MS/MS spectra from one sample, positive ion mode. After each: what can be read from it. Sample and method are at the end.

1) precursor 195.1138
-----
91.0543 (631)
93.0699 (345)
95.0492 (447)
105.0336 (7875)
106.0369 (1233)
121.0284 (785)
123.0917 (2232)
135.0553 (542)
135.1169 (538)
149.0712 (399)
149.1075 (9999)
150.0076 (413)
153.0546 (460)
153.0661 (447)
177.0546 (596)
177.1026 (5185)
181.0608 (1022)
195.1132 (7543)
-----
C10H15N2O2+; most likely C10H14N2O2 as [M+H]+. No structure assigned. Estimated probability 0.85. tR 119 s.
Annotated peaks: 195.1132 precursor | 177.1026 C10H13N2O+ (loss of H2O) | 153.0661 C7H9N2O2+ (loss of C3H6) | 149.1075 C9H13N2+ (loss of CH2O2) | 135.0553 C7H7N2O+ (loss of C3H8O) | 123.0917 C7H11N2+ (loss of C3H4O2) | 121.0284 C7H5O2+ (loss of C3H10N2) | 105.0336 C7H5O+ (loss of C3H10N2O) | 95.0492 C6H7O+ | 91.0543 C7H7+

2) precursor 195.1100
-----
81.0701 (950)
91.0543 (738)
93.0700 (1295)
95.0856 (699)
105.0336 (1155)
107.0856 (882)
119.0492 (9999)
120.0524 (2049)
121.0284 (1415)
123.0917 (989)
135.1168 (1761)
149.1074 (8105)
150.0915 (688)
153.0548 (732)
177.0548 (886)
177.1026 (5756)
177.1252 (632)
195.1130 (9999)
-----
C10H15N2O2+; most likely C10H14N2O2 as [M+H]+. No structure assigned. Estimated probability 0.84. tR 138 s.
Annotated peaks: 195.1130 precursor | 177.1026 C10H13N2O+ (loss of H2O) | 150.0915 C9H12NO+ (loss of CH3NO) | 149.1074 C9H13N2+ (loss of CH2O2) | 123.0917 C7H11N2+ (loss of C3H4O2) | 121.0284 C7H5O2+ (loss of C3H10N2) | 119.0492 C8H7O+ (loss of C2H8N2O) | 107.0856 C8H11+ (loss of C2H4N2O2) | 105.0336 C7H5O+ (loss of C3H10N2O) | 95.0856 C7H11+ | 93.0700 C7H9+ | 91.0543 C7H7+ | 81.0701 C6H9+

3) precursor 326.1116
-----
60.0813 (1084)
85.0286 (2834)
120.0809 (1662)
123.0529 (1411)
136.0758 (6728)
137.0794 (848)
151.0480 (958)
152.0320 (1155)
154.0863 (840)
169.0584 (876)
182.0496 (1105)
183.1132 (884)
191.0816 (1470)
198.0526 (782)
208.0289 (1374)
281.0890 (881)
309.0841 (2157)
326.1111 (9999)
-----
Tentatively indol-3-ylacetylglutamine, NC(=O)CCC(NC(=O)Cc1c[nH]c2ccccc12)C(=O)O or a related isomer (C15H17N3O4, [M+Na]+). Class: Carboxylic acids and derivatives. Estimated probability 0.51. tR 122 s.
Structure candidates for C15H17N3O4 [M+Na]+, most likely first: indol-3-ylacetylglutamine, NC(=O)CCC(NC(=O)Cc1c[nH]c2ccccc12)C(=O)O: 0.39 | none of these: 0.61
Annotated peaks: 326.1111 precursor | 309.0841 C15H14N2NaO4+ (loss of NH3) | 281.0890 C14H14N2NaO3+ (loss of CH3NO) | 198.0526 C10H9NNaO2+ | 191.0816 C10H11N2O2+ | 183.1132 C9H15N2O2+ | 169.0584 C5H10N2NaO3+ | 154.0863 C8H12NO2+ | 152.0320 C5H7NNaO3+ | 151.0480 C5H8N2NaO2+ | 136.0758 C8H10NO+ | 123.0529 C4H8N2NaO+ | 120.0809 C8H10N+ | 85.0286 C4H5O2+ | 60.0813 C3H10N+

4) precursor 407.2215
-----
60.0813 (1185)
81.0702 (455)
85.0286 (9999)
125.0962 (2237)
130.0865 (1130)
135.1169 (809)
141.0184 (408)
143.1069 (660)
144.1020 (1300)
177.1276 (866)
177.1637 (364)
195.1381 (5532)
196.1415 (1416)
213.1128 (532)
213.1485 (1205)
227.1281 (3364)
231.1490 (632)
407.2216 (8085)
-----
C18H35N2O6S+; most likely C18H34N2O6S as [M+H]+. No structure assigned. This scan alone may not settle the call. Estimated probability 0.83. tR 127 s.
Structure candidates for C18H34N2O6S [M+H]+, most likely first: CCCCCC(CC(=O)OC(CC(=O)[O-])C[N+](C)(C)C)SCC(N)C(=O)O (in silico): 0.15 | none of these: 0.85
Annotated peaks: 407.2216 precursor | 227.1281 C12H19O4+ | 213.1485 C12H21O3+ | 213.1128 C11H17O4+ | 195.1381 C12H19O2+ | 177.1276 C12H17O+ | 144.1020 C7H14NO2+ | 143.1069 C8H15O2+ | 141.0184 C6H5O4+ | 135.1169 C10H15+ | 130.0865 C6H12NO2+ | 125.0962 C8H13O+ | 85.0286 C4H5O2+ | 81.0702 C6H9+ | 60.0813 C3H10N+

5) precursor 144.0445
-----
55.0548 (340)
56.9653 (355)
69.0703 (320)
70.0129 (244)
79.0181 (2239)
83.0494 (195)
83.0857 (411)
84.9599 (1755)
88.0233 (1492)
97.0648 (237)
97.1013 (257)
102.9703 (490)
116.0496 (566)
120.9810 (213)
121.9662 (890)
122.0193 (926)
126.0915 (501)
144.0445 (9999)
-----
Best ion formula, uncertain: C9H6NO+. tR 122 s.

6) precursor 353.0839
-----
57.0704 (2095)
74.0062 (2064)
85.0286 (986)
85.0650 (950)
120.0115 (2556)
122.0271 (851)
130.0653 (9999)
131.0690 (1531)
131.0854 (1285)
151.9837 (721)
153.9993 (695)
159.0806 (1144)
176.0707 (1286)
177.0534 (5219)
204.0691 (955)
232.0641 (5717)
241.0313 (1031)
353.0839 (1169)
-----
The ion is C14H18NaO9+. This ion alone may not settle the call. Much of the strong signal is not assigned to this ion. tR 122 s.

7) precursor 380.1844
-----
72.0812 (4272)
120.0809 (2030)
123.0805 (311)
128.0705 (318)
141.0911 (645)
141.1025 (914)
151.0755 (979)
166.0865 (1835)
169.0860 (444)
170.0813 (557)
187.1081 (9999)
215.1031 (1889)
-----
Tentatively Asp-Val-Phe, CC(C)C(NC(=O)C(N)CC(=O)O)C(=O)NC(Cc1ccccc1)C(=O)O or a related isomer (C18H25N3O6, [M+H]+). Estimated probability 0.52. tR 134 s.
Structure candidates for C18H25N3O6 [M+H]+, most likely first: Asp-Val-Phe, CC(C)C(NC(=O)C(N)CC(=O)O)C(=O)NC(Cc1ccccc1)C(=O)O: 0.29 | none of these: 0.71
Annotated peaks: 215.1031 C9H15N2O4+ | 187.1081 C8H15N2O3+ | 170.0813 C8H12NO3+ | 169.0860 C9H13O3+ | 166.0865 C9H12NO2+ | 151.0755 C9H11O2+ | 141.1025 C7H13N2O+ | 141.0911 C8H13O2+ | 120.0809 C8H10N+ | 72.0812 C4H10N+

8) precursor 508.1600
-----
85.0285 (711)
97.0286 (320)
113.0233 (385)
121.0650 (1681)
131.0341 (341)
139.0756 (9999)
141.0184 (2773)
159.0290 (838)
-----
Best ion formula, uncertain: C27H26NO9+. Estimated probability 0.59. tR 133 s.
Annotated peaks: 159.0290 C6H7O5+ | 141.0184 C6H5O4+ | 139.0756 C8H11O2+ | 121.0650 C8H9O+ | 85.0285 C4H5O2+

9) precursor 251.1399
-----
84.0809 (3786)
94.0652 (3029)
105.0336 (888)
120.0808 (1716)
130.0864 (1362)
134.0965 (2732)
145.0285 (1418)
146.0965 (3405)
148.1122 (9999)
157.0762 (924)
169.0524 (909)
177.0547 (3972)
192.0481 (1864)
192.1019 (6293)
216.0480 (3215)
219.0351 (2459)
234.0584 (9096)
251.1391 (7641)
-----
Best ion formula, uncertain: C13H19N2O3+. Estimated probability 0.61. tR 120 s.
Annotated peaks: 251.1391 precursor | 192.1019 C11H14NO2+ (loss of C2H5NO) | 177.0547 C10H9O3+ (loss of C3H10N2) | 157.0762 C10H9N2+ (loss of C3H10O3) | 148.1122 C10H14N+ | 146.0965 C10H12N+ | 134.0965 C9H12N+ | 130.0864 C6H12NO2+ | 120.0808 C8H10N+ | 105.0336 C7H5O+ | 94.0652 C6H8N+ | 84.0809 C5H10N+

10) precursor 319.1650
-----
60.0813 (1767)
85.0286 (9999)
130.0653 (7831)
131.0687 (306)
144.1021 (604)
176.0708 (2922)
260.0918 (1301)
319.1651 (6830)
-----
Likely C[N+](C)(C)CC(CC(=O)[O-])OC(=O)Cc1c[nH]c2ccccc12 (C17H22N2O4, [M+H]+). Estimated probability 0.72. tR 134 s.
Structure candidates for C17H22N2O4 [M+H]+, most likely first: C[N+](C)(C)CC(CC(=O)[O-])OC(=O)Cc1c[nH]c2ccccc12: 0.72 | none of these: 0.28
Annotated peaks: 319.1651 precursor | 260.0918 C14H14NO4+ (loss of C3H9N) | 176.0708 C10H10NO2+ (*OC(=O)Cc1c[nH]c2ccccc12) | 144.1021 C7H14NO2+ (*C(CC(=O)[O-])C[N+](C)(C)C) | 130.0653 C9H8N+ indolylmethyl (quinolinium) | 85.0286 C4H5O2+ acylcarnitine marker | 60.0813 C3H10N+ protonated trimethylamine

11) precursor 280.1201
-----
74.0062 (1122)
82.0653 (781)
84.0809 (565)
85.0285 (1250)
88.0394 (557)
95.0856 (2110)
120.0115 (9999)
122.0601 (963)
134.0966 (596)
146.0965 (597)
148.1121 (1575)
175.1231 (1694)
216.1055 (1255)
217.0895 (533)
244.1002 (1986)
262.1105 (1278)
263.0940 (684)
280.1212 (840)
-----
C11H22NO5S+; most likely C11H21NO5S as [M+H]+. No structure assigned. Estimated probability 0.75. tR 118 s.
Structure candidates for C11H21NO5S [M+H]+, most likely first: CCCCCC(O)C(SCC(N)C(=O)O)C(=O)O (in silico): 0.15 | none of these: 0.85
Annotated peaks: 280.1212 precursor | 263.0940 C11H19O5S+ (loss of NH3) | 262.1105 C11H20NO4S+ (loss of H2O) | 244.1002 C11H18NO3S+ (loss of 2 H2O) | 217.0895 C10H17O3S+ (loss of CH5NO2) | 216.1055 C10H18NO2S+ (loss of CH2O2 + H2O) | 148.1121 C10H14N+ | 146.0965 C10H12N+ | 134.0966 C9H12N+ | 122.0601 C7H8NO+ | 120.0115 C3H6NO2S+ | 95.0856 C7H11+ | 88.0394 C3H6NO2+ | 85.0285 C4H5O2+ | 84.0809 C5H10N+ | 82.0653 C5H8N+ | 74.0062 C2H4NS+

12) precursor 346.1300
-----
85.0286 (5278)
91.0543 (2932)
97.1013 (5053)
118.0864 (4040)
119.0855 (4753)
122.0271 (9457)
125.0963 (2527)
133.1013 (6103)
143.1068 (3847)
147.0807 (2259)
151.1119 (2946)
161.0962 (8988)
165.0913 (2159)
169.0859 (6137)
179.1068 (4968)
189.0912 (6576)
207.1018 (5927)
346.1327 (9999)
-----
C15H24NO6S+; most likely C15H23NO6S as [M+H]+. No structure assigned. Estimated probability 0.78. tR 137 s.
Annotated peaks: 346.1327 precursor | 207.1018 C12H15O3+ | 189.0912 C12H13O2+ | 179.1068 C11H15O2+ | 169.0859 C9H13O3+ | 165.0913 C10H13O2+ | 161.0962 C11H13O+ | 151.1119 C10H15O+ | 147.0807 C10H11O+ | 143.1068 C8H15O2+ | 133.1013 C10H13+ | 125.0963 C8H13O+ | 122.0271 C3H8NO2S+ | 119.0855 C9H11+ | 118.0864 C5H12NO2+ | 97.1013 C7H13+ | 91.0543 C7H7+ | 85.0286 C4H5O2+

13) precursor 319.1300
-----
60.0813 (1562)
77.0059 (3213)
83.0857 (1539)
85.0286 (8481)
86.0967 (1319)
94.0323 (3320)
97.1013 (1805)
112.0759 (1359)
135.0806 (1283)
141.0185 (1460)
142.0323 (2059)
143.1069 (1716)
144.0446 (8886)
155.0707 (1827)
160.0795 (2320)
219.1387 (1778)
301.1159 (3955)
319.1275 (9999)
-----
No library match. No confident formula. Fragments with one fitting formula: 155.0707 C8H11O3+, 143.1069 C8H15O2+, 135.0806 C9H11O+, 112.0759 C6H10NO+, 97.1013 C7H13+, 86.0967 C5H12N+, 85.0286 C4H5O2+, 83.0857 C6H11+, 60.0813 C3H10N+. Often a marker: 85.0286 (the acylcarnitine marker); isomers are possible. tR 125 s.

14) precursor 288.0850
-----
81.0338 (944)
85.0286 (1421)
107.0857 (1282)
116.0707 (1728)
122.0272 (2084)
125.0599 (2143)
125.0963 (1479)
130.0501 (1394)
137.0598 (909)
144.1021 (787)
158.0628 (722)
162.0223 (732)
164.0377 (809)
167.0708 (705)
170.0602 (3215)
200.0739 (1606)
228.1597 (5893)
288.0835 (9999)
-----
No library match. No confident formula. Fragments with one fitting formula: 144.1021 C7H14NO2+, 130.0501 C5H8NO3+, 125.0963 C8H13O+, 125.0599 C7H9O2+, 116.0707 C5H10NO2+, 107.0857 C8H11+, 85.0286 C4H5O2+, 81.0338 C5H5O+. tR 126 s.

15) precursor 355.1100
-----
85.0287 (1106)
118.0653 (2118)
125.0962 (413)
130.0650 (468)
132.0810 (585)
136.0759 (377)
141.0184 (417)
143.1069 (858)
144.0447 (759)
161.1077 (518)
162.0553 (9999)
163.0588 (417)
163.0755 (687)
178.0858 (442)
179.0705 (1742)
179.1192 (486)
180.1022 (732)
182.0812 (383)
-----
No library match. No confident formula. Fragments with one fitting formula: 161.1077 C10H13N2+, 143.1069 C8H15O2+, 132.0810 C9H10N+, 118.0653 C8H8N+, 85.0287 C4H5O2+. tR 132 s.

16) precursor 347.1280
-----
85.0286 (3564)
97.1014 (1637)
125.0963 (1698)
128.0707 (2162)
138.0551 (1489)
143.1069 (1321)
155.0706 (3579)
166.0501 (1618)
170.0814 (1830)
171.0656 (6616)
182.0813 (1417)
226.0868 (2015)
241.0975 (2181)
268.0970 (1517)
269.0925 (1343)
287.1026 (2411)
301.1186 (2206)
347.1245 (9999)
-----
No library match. Candidate ion formulas, none certain: C14H23N2O6S+ (score 0.24, explains 86%). Fragments with one fitting formula: 155.0706 C8H11O3+, 143.1069 C8H15O2+, 138.0551 C7H8NO2+, 128.0707 C6H10NO2+, 125.0963 C8H13O+, 97.1014 C7H13+, 85.0286 C4H5O2+. tR 124 s.

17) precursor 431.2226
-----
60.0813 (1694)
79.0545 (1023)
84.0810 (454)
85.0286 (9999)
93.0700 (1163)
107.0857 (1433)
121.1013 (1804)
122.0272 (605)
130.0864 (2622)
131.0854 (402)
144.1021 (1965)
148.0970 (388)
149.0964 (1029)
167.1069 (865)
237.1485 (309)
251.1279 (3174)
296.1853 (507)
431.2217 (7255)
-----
Best ion formula, uncertain: C20H35N2O6S+. Estimated probability 0.59. tR 134 s.
Annotated peaks: 431.2217 precursor | 296.1853 C16H26NO4+ | 251.1279 C14H19O4+ | 167.1069 C10H15O2+ | 149.0964 C10H13O+ | 144.1021 C7H14NO2+ | 131.0854 C10H11+ | 130.0864 C6H12NO2+ | 122.0272 C3H8NO2S+ | 121.1013 C9H13+ | 107.0857 C8H11+ | 93.0700 C7H9+ | 85.0286 C4H5O2+ | 84.0810 C5H10N+ | 79.0545 C6H7+ | 60.0813 C3H10N+

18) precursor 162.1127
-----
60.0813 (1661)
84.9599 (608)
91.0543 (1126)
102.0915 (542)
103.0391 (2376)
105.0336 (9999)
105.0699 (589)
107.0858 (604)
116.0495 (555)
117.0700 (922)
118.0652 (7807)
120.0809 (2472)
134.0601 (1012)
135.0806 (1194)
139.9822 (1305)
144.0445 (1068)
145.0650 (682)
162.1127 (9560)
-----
The ion is C7H16NO3+. Much of the strong signal is not assigned to this ion. tR 135 s.

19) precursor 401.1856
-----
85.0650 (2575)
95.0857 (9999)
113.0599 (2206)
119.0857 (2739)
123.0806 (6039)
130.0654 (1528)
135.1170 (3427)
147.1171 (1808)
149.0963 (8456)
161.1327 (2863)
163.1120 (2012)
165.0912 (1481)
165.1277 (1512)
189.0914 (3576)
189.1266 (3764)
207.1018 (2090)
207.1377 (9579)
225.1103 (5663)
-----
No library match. Candidate ion formulas, none certain: C25H25N2O3+ (score 0.60, explains 93%); C17H29N4O5S+ (score 0.10, explains 100%). Top candidate: [M+H]+ of C25H24N2O3. Under C25H25N2O3+: fragments: 207.1377 C13H19O2+, 207.1018 C12H15O3+, 189.1266 C13H17O+, 189.0914 C12H13O2+, 165.1277 C11H17O+, 165.0912 C10H13O2+, 163.1120 C11H15O+, 161.1327 C12H17+, 149.0963 C10H13O+, 147.1171 C11H15+, 135.1170 C10H15+, 130.0654 C9H8N+, 123.0806 C8H11O+, 119.0857 C9H11+, 113.0599 C6H9O2+, 95.0857 C7H11+, 85.0650 C5H9O+. tR 124 s.

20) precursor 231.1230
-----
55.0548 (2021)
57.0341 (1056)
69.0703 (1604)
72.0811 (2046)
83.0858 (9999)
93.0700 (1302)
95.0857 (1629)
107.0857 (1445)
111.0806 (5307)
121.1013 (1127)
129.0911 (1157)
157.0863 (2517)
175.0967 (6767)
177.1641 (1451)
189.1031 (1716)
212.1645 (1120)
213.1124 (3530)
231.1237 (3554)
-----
C11H19O5+; most likely C11H18O5 as [M+H]+. No structure assigned. Estimated probability 0.85. tR 135 s.
Structure candidates for C11H18O5 [M+H]+, most likely first: 8-(oxiran-2-ylmethoxy)-8-oxooctanoic acid, O=C(O)CCCCCCC(=O)OCC1CO1: 0.28 | none of these: 0.72
Annotated peaks: 231.1237 precursor | 213.1124 C11H17O4+ (loss of H2O) | 175.0967 C8H15O4+ (loss of C3H4O) | 157.0863 C8H13O3+ (loss of C3H6O2) | 129.0911 C7H13O2+ | 121.1013 C9H13+ | 111.0806 C7H11O+ | 107.0857 C8H11+ | 95.0857 C7H11+ | 93.0700 C7H9+ | 83.0858 C6H11+ | 69.0703 C5H9+ | 57.0341 C3H5O+ | 55.0548 C4H7+

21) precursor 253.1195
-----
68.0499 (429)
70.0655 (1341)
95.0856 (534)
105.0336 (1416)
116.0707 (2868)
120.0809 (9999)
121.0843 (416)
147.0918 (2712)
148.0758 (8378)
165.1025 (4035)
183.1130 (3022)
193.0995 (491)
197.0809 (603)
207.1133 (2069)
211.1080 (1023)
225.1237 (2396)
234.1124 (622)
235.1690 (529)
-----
C12H17N2O4+; most likely C12H16N2O4 as [M+H]+. No structure assigned. Class: Carboxylic acids and derivatives. Estimated probability 0.72. tR 130 s.
Structure candidates for C12H16N2O4 [M+H]+, most likely first: CC(=O)NC(CCCn1cccc1C=O)C(=O)O (in silico): 0.17 | none of these: 0.83
Annotated peaks: 225.1237 C11H17N2O3+ (loss of CO) | 211.1080 C10H15N2O3+ (loss of C2H2O) | 207.1133 C11H15N2O2+ (loss of CH2O2) | 197.0809 C10H13O4+ (loss of C2H4N2) | 183.1130 C9H15N2O2+ (loss of C3H2O2) | 165.1025 C9H13N2O+ (loss of C3H4O3) | 148.0758 C9H10NO+ | 147.0918 C9H11N2+ | 120.0809 C8H10N+ | 116.0707 C5H10NO2+ | 105.0336 C7H5O+ | 95.0856 C7H11+ | 70.0655 C4H8N+ | 68.0499 C4H6N+

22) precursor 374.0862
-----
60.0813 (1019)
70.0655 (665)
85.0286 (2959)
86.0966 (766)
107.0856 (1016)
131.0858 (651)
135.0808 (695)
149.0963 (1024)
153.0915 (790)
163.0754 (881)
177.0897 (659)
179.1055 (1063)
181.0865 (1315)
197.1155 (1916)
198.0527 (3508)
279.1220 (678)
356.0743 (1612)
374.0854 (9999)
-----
Best ion formula, uncertain: C16H17NNaO8+. This ion alone may not settle the call. Estimated probability 0.68. tR 129 s.
Annotated peaks: 374.0854 precursor | 356.0743 C16H15NNaO7+ (loss of H2O) | 198.0527 C10H9NNaO2+ | 181.0865 C10H13O3+ | 163.0754 C10H11O2+ | 153.0915 C9H13O2+ | 149.0963 C10H13O+ | 135.0808 C9H11O+ | 131.0858 C10H11+ | 107.0856 C8H11+ | 86.0966 C5H12N+ | 85.0286 C4H5O2+ | 70.0655 C4H8N+ | 60.0813 C3H10N+

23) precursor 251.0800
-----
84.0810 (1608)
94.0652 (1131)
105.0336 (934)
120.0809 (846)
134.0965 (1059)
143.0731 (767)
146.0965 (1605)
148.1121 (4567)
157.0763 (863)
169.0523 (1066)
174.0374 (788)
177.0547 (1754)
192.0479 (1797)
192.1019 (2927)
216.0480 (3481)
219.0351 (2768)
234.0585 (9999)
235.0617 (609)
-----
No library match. No confident formula. Fragments with one fitting formula: 157.0763 C10H9N2+, 120.0809 C8H10N+, 94.0652 C6H8N+, 84.0810 C5H10N+. Often a marker: 84.0810 (lysine or pipecolate immonium); isomers are possible. tR 119 s.

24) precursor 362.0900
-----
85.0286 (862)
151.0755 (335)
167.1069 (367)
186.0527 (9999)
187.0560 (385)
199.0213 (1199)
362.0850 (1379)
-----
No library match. Candidate ion formulas, none certain: C14H20NO8S+ (score 0.55, explains 95%). Top candidate: [M+H]+ of C14H19NO8S. Under C14H20NO8S+: assigned ions: 199.0213 C12H7OS+, 85.0286 C4H5O2+. tR 119 s.

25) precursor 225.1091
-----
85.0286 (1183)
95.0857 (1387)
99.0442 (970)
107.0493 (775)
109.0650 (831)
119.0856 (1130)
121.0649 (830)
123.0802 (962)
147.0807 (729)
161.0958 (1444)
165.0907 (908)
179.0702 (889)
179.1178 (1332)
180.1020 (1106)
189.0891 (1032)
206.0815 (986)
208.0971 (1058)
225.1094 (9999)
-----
C10H18NaO4+; most likely C10H18O4 as [M+Na]+. No structure assigned. This ion alone may not settle the call. Estimated probability 0.73. tR 123 s.
Annotated peaks: 225.1094 precursor | 165.0907 C10H13O2+ (loss of H5NaO2) | 147.0807 C10H11O+ (loss of H7NaO3) | 123.0802 C8H11O+ | 121.0649 C8H9O+ | 119.0856 C9H11+ | 109.0650 C7H9O+ | 107.0493 C7H7O+ | 99.0442 C5H7O2+ | 95.0857 C7H11+ | 85.0286 C4H5O2+

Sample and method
Source: Homo sapiens
MS platform: Q Exactive
Study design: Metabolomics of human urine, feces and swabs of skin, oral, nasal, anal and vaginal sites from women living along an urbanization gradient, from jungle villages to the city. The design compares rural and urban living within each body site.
Extract: methanol
Method: C18 positive ESI, Q Exactive
Material: urine
Clinical group: healthy
Dataset: Amerindians UrbanizationGradient
